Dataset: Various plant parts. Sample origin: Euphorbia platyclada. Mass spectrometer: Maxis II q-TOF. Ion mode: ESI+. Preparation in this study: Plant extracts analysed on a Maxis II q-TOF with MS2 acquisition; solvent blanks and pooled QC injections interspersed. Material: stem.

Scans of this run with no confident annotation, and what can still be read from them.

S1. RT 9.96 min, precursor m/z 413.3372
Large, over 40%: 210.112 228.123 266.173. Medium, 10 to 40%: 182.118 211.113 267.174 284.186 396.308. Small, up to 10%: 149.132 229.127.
Ion C23H45N2O4+, likely [M+NH4]+ of C23H41NO4; structure open.
Peaks:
396.308: C23H42NO4+ loss of NH3
284.186: C15H26NO4+
228.123: C11H18NO4+
210.112: C11H16NO3+
182.118: C10H16NO2+

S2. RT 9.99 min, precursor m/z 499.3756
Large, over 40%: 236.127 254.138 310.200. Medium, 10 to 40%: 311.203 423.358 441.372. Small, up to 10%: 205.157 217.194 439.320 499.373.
Best ion formula, uncertain: C32H51O4+. This scan alone may not settle the call. Some main peaks are unassigned, so the spectrum may be mixed.

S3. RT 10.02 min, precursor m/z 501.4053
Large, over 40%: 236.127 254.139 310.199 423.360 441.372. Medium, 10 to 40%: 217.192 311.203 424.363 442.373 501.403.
Best ion formula, uncertain: C31H53N2O3+. Another ion of the same compound would help confirm this.
Peaks:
501.403: C31H53N2O3+ precursor
441.372: C30H49O2+ loss of CH4N2O
236.127: C13H18NO3+

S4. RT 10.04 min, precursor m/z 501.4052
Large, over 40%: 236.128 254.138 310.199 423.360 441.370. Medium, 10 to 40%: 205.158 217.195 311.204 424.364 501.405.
Best ion formula, uncertain: C31H53N2O3+. Another ion of the same compound would help confirm this.
Peaks:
501.405: C31H53N2O3+ precursor
441.370: C30H49O2+ loss of CH4N2O
236.128: C13H18NO3+
217.195: C16H25+
205.158: C14H21O+

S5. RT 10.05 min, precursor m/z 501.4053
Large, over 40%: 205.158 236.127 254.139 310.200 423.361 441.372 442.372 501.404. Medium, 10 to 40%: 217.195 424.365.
Best ion formula, uncertain: C31H53N2O3+. Another ion of the same compound would help confirm this.
Peaks:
501.404: C31H53N2O3+ precursor
441.372: C30H49O2+ loss of CH4N2O
236.127: C13H18NO3+
217.195: C16H25+
205.158: C14H21O+

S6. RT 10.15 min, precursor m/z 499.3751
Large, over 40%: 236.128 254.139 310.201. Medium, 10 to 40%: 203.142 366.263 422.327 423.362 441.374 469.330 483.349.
Best ion formula, uncertain: C32H51O4+. This scan alone may not settle the call. Some main peaks are unassigned, so the spectrum may be mixed.

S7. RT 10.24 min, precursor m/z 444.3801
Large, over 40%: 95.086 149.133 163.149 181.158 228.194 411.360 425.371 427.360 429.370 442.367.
The ion is C29H50NO2+. This scan alone may not settle the call.
Peaks:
427.360: C29H47O2+ loss of NH3
228.194: C13H26NO2+
181.158: C12H21O+
95.086: C7H11+

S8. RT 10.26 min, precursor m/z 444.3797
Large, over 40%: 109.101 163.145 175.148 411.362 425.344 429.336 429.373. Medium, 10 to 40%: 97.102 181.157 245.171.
The ion is C29H50NO2+. This scan alone may not settle the call.

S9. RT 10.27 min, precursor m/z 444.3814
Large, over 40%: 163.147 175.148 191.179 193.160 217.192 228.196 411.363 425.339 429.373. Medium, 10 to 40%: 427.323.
The ion is C29H50NO2+. This scan alone may not settle the call.

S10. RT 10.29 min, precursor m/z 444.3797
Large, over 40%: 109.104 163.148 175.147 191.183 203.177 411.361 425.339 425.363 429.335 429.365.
The ion is C29H50NO2+. This scan alone may not settle the call. Some main peaks are unassigned, so the spectrum may be mixed.

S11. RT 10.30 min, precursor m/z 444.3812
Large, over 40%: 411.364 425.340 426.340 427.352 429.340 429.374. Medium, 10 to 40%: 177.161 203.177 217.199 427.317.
The ion is C29H50NO2+. This scan alone may not settle the call. Some main peaks are unassigned, so the spectrum may be mixed.

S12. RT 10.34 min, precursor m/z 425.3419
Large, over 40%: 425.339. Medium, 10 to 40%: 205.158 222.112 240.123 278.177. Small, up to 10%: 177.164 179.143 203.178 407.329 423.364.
The ion is C29H45O2+. This scan alone may not settle the call.

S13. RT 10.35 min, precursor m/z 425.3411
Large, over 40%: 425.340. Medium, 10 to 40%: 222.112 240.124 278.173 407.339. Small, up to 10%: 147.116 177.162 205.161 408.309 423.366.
The ion is C29H45O2+. This scan alone may not settle the call.

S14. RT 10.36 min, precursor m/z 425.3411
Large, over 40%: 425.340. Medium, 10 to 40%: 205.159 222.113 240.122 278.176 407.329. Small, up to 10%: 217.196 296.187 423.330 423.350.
The ion is C29H45O2+. This scan alone may not settle the call.

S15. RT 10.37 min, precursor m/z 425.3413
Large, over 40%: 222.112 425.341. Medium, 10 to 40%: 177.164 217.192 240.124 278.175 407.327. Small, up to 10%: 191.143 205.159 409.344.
The ion is C29H45O2+. This scan alone may not settle the call.
